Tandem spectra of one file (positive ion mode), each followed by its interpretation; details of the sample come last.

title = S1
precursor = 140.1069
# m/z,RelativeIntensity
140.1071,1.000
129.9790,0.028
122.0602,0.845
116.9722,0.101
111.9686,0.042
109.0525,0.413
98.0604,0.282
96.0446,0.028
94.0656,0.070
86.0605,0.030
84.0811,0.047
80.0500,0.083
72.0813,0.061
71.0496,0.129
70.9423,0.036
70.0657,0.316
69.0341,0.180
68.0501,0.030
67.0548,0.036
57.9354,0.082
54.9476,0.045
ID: Ion formula probably C8H14NO+. May be an in-source fragment. The spectrum may be mixed. Observed at 0.8 min. Energy setting: 57.

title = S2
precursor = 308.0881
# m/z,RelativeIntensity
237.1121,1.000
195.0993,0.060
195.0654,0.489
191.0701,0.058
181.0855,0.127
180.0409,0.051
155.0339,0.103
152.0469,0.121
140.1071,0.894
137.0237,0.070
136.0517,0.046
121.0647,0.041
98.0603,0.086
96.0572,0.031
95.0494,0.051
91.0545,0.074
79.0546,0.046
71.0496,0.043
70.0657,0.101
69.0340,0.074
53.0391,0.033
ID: By mass alone: 140.1071 C8H14NO+, 98.0603 C5H8NO+, 95.0494 C6H7O+, 91.0545 C7H7+, 70.0657 C4H8N+, 69.0340 C4H5O+. No formula scored well. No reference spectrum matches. The spectrum may be mixed. Observed at 0.8 min. Energy setting: 57.

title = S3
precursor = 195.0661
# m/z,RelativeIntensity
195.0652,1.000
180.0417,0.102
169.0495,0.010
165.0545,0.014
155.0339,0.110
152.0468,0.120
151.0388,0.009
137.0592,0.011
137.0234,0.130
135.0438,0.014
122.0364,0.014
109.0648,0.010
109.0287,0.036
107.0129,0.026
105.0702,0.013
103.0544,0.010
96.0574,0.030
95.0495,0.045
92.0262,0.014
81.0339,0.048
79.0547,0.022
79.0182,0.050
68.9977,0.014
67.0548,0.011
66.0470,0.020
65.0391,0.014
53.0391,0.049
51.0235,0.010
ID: By mass alone: 137.0234 C7H5O3+, 109.0648 C7H9O+, 109.0287 C6H5O2+, 105.0702 C8H9+, 103.0544 C8H7+, 95.0495 C6H7O+, 81.0339 C5H5O+, 79.0547 C6H7+, 79.0182 C5H3O+, 67.0548 C5H7+, 65.0391 C5H5+, 53.0391 C4H5+, 51.0235 C4H3+. No formula scored well. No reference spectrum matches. Observed at 0.9 min. Energy setting: 57.

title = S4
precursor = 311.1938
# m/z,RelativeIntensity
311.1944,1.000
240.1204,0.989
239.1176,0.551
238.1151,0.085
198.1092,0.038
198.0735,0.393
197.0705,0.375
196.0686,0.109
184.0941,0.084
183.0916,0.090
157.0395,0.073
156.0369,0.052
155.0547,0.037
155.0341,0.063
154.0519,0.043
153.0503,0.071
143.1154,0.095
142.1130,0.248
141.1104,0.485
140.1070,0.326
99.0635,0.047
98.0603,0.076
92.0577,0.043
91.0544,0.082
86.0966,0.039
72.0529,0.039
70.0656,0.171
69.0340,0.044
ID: By mass alone: 140.1070 C8H14NO+, 98.0603 C5H8NO+, 91.0544 C7H7+, 70.0656 C4H8N+. No formula scored well. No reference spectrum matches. Observed at 0.9 min. Energy setting: 57.

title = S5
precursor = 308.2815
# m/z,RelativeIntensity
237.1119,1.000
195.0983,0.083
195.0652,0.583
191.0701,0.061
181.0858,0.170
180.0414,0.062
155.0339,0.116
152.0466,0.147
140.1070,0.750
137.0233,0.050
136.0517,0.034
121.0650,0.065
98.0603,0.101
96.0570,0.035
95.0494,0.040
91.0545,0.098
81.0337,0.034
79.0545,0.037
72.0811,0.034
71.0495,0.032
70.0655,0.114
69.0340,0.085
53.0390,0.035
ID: By mass alone: 98.0603 C5H8NO+, 91.0545 C7H7+, 70.0655 C4H8N+, 69.0340 C4H5O+. No formula scored well. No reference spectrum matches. Observed at 0.9 min. Energy setting: 57.

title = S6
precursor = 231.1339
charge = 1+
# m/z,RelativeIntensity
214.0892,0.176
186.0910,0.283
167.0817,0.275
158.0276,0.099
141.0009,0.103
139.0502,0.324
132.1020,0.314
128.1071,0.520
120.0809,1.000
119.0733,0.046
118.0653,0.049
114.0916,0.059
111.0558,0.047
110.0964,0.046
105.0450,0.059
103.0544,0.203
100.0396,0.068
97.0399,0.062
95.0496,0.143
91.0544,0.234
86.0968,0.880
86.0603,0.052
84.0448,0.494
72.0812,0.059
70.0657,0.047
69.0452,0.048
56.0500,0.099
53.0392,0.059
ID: Ion formula probably C10H19N2O4+. Likely class: Carboxylic acids and derivatives. The spectrum may be mixed. Observed at 1.3 min. Energy setting: 57.
Peak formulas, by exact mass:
m/z 53.0392 C4H5+
m/z 56.0500 C3H6N+
m/z 69.0452 C3H5N2+
m/z 70.0657 C4H8N+
m/z 72.0812 C4H10N+
m/z 84.0448 C4H6NO+
m/z 86.0603 C4H8NO+
m/z 86.0968 C5H12N+
m/z 91.0544 C7H7+
m/z 95.0496 C6H7O+
m/z 97.0399 C4H5N2O+
m/z 100.0396 C4H6NO2+
m/z 103.0544 C8H7+
m/z 105.0450 C6H5N2+
m/z 110.0964 C7H12N+
m/z 111.0558 C5H7N2O+
m/z 114.0916 C6H12NO+
m/z 118.0653 C8H8N+
m/z 120.0809 C8H10N+
m/z 128.1071 C7H14NO+
m/z 132.1020 C6H14NO2+ loss of C4H5NO2
m/z 167.0817 C8H11N2O2+ loss of C2H8O2

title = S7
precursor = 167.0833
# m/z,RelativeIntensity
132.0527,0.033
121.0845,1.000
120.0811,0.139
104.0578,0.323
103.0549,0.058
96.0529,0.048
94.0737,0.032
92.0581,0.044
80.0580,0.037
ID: By mass alone: 120.0811 C8H10N+, 103.0549 C8H7+. No formula scored well. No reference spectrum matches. The spectrum may be mixed. Observed at 2.3 min. Energy setting: 57.

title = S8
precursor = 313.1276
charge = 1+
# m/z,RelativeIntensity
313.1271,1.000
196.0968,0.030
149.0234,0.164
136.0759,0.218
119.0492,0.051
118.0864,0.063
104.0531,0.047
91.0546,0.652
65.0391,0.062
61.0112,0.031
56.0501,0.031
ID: By mass alone: 149.0234 C8H5O3+, 136.0759 C8H10NO+, 119.0492 C8H7O+, 118.0864 C5H12NO2+, 91.0546 C7H7+, 65.0391 C5H5+. No formula scored well. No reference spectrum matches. Observed at 2.4 min. Energy setting: 57.

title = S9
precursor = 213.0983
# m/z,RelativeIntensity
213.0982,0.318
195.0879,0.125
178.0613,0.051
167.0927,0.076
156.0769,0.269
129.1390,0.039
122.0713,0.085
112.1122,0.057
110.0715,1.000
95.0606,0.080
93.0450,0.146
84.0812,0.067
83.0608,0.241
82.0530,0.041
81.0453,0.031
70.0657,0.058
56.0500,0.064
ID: [M+H]+ of C8H12N4O3; probably Gly-his, NCC(=O)NC(Cc1cnc[nH]1)C(=O)O or a near isomer. Likely class: Carboxylic acids and derivatives. Observed at 3.0 min. Energy setting: 57.
Structure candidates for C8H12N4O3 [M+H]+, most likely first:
Gly-his, NCC(=O)NC(Cc1cnc[nH]1)C(=O)O (75%)
none of these (25%)
Peak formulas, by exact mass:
m/z 56.0500 C3H6N+
m/z 70.0657 C4H8N+
m/z 83.0608 C4H7N2+
m/z 84.0812 C5H10N+
m/z 93.0450 C5H5N2+
m/z 95.0606 C5H7N2+
m/z 110.0715 C5H8N3+
m/z 122.0713 C6H8N3+ loss of C2H5NO3
m/z 156.0769 C6H10N3O2+ loss of C2H3NO
m/z 167.0927 C7H11N4O+ loss of CH2O2
m/z 178.0613 C8H8N3O2+ loss of H2O + NH3
m/z 195.0879 C8H11N4O2+ loss of H2O
m/z 213.0982 precursor

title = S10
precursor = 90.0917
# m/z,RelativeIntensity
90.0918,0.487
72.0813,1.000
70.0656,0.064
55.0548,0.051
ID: [M+H]+ of C4H11NO; a weak lead is Dimethylethanolamine, CN(C)CCO or something close to it. Likely class: Organonitrogen compounds. The spectrum may be mixed. Observed at 3.4 min. Energy setting: 57.
Structure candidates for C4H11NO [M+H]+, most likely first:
Dimethylethanolamine, CN(C)CCO (45%)
none of these (55%)
Peak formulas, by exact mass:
m/z 55.0548 C4H7+ loss of H2O + NH3
m/z 72.0813 C4H10N+ loss of H2O
m/z 90.0918 precursor

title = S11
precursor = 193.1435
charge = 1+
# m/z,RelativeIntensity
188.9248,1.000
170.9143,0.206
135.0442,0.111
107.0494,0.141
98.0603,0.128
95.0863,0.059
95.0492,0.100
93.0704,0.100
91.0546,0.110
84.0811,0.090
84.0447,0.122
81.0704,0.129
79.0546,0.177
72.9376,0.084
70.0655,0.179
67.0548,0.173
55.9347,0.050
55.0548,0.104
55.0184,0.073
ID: By mass alone: 84.0811 C5H10N+, 70.0655 C4H8N+. No formula scored well. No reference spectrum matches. Observed at 3.7 min. Energy setting: 57.

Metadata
Mass spectrometer: Thermo Q Exactive HF hybrid Orbitrap
Medium: Brain Heart Infusion
Material: bacterial growth medium
Dose: 20 µM
Treatment: Buflomedilhydrochloride
Run type: medium control
Sample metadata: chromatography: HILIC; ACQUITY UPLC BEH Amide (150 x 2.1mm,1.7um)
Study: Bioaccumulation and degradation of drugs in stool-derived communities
